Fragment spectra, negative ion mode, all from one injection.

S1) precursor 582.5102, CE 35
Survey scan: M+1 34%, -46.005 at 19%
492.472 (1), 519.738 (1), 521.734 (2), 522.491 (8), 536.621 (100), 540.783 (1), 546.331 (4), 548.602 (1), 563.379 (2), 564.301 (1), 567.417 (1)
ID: Ion formula probably C35H68NO5-. Some main peaks are unassigned, so the spectrum may be mixed. Observed at 89.0 min.

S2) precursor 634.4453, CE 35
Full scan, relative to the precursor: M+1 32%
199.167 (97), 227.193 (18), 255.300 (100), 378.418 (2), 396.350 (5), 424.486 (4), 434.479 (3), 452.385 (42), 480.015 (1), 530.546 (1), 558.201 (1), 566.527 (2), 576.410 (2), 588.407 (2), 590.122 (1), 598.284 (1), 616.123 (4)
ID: Ion formula probably C33H65NO8P-. Some main peaks are unassigned, so the spectrum may be mixed. Observed at 89.0 min.

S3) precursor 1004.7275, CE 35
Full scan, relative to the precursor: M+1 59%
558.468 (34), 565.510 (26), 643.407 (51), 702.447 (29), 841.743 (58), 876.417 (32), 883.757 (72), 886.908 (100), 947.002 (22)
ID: Ion formula probably C54H102NO15-. Confidence 0.52. Observed at 89.1 min.
Peak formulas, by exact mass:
- 643.407 = C34H59O11-
- 702.447 = C36H64NO12-
- 841.743 = C51H101O8- (loss of C3HNO7)

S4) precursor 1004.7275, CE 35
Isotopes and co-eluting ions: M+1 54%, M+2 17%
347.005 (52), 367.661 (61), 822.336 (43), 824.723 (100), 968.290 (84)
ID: Ion formula probably C54H102NO15-. Some main peaks are unassigned, so the spectrum may be mixed. Observed at 89.5 min.

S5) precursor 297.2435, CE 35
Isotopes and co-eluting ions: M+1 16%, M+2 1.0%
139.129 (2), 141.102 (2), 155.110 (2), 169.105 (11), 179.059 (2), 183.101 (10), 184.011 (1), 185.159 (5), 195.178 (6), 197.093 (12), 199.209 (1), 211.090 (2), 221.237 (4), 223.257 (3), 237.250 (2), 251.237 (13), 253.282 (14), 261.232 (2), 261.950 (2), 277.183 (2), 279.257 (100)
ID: Ion formula probably C18H33O3-. Some main peaks are unassigned, so the spectrum may be mixed. Observed at 89.7 min.

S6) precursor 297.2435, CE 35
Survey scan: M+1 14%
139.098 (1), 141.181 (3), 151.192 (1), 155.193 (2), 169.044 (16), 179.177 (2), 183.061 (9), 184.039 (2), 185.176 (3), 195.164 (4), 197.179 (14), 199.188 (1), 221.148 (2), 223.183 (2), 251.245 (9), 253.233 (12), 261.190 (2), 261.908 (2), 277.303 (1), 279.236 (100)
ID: Ion formula probably C18H33O3-. Observed at 89.8 min.

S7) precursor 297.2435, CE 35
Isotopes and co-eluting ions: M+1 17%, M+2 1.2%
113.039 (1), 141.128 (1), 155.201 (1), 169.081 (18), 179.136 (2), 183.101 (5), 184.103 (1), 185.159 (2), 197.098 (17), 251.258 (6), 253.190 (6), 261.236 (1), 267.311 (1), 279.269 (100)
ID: Ion formula probably C18H33O3-. This scan alone may not settle the call. Some main peaks are unassigned, so the spectrum may be mixed. Observed at 89.8 min.

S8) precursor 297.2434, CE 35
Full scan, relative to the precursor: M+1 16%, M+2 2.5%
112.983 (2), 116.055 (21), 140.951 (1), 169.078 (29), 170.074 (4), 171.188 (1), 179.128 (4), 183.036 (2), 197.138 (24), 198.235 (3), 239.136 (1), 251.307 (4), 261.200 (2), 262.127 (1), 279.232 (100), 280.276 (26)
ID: Ion formula probably C18H33O3-. Confidence 0.89. Observed at 89.9 min.
Peak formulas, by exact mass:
- 279.232 = C18H31O2- (loss of H2O)

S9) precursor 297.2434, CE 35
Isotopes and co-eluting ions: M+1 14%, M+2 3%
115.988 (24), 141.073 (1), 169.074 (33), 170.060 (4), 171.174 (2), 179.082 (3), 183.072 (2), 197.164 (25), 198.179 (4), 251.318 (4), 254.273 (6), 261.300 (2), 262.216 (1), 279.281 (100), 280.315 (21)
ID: Ion formula probably C18H33O3-. This scan alone may not settle the call. Some main peaks are unassigned, so the spectrum may be mixed. Observed at 90.0 min.

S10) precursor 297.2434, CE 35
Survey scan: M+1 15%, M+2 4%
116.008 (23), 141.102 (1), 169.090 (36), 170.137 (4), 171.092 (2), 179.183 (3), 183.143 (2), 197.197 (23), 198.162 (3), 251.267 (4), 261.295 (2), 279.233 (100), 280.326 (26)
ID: Ion formula probably C18H33O3-. Some main peaks are unassigned, so the spectrum may be mixed. Observed at 90.0 min.

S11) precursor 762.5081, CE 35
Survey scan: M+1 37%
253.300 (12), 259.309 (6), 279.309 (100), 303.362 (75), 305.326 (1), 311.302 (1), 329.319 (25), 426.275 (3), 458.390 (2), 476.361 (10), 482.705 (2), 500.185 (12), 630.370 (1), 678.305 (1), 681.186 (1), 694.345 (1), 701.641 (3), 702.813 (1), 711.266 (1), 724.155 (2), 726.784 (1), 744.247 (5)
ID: Ion formula probably C43H73NO8P-. This scan alone may not settle the call. Some main peaks are unassigned, so the spectrum may be mixed. Observed at 90.0 min.

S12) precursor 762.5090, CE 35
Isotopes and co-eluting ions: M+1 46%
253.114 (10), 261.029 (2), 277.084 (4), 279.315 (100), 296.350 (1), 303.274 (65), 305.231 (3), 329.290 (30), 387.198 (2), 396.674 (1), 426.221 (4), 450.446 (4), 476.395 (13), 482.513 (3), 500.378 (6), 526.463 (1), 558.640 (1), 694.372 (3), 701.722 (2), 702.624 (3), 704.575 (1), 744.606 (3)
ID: Ion formula probably C43H73NO8P-. This scan alone may not settle the call. Some main peaks are unassigned, so the spectrum may be mixed. Observed at 90.1 min.

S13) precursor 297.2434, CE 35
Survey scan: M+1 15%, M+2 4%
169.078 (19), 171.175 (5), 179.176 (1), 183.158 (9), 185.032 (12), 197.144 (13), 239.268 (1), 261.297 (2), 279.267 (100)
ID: Ion formula probably C18H33O3-. Some main peaks are unassigned, so the spectrum may be mixed. Observed at 90.2 min.

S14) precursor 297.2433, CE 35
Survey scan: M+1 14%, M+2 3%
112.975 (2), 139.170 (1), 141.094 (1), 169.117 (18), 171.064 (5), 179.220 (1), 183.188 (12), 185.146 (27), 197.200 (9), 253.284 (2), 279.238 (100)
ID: Ion formula probably C18H33O3-. Some main peaks are unassigned, so the spectrum may be mixed. Observed at 90.3 min.

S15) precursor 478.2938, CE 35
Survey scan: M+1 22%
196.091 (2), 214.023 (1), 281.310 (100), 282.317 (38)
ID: A weak lead: LPE 18:1, C23H46NO7P, [M-H]-. This scan alone may not settle the call. Confidence 0.67. Observed at 90.5 min.
Peak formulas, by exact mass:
- 282.317 = C19H40N- (loss of C4H5O7P)

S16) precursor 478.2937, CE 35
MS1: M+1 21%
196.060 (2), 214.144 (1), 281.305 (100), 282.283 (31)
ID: Ion formula probably C23H45NO7P-. This scan alone may not settle the call. Observed at 90.6 min.

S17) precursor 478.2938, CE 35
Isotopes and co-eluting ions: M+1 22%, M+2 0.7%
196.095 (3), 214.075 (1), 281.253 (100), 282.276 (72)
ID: Ion formula probably C23H45NO7P-. Observed at 90.6 min.

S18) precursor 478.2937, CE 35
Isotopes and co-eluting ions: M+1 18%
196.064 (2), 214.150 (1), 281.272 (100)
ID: A weak lead: LPE 18:1, C23H46NO7P, [M-H]-. This scan alone may not settle the call. Confidence 0.67. Observed at 90.7 min.

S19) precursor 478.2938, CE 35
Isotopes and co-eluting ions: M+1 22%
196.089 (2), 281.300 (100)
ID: Ion formula probably C23H45NO7P-. This scan alone may not settle the call. Observed at 90.7 min.

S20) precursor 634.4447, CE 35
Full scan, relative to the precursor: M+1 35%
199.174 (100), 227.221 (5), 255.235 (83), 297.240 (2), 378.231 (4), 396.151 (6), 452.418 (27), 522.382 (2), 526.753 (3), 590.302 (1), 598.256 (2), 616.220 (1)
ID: Ion formula probably C33H65NO8P-. Confidence 0.74. Observed at 90.8 min.
Peak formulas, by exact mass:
- 255.235 = C16H31O2-

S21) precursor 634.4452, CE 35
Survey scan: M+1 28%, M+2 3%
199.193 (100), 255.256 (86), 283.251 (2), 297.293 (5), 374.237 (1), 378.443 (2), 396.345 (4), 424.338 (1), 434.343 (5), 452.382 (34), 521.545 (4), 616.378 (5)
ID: A weak lead: PE 28:0, C33H66NO8P, [M-H]-. This scan alone may not settle the call. Confidence 0.69. Observed at 90.8 min.
Peak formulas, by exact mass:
- 434.343 = C23H49NO4P-

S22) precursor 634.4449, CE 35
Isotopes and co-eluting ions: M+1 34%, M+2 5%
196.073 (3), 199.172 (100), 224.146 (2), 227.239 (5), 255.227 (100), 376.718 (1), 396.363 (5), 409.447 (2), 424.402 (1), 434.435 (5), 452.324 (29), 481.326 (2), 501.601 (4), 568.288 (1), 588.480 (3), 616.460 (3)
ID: Ion formula probably C33H65NO8P-. Observed at 91.3 min.

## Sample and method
Listed for the study as a whole: food metagenome, blank sample
Mass spectrometer: LTQ-FT (Thermo Fisher Scientific)
Sample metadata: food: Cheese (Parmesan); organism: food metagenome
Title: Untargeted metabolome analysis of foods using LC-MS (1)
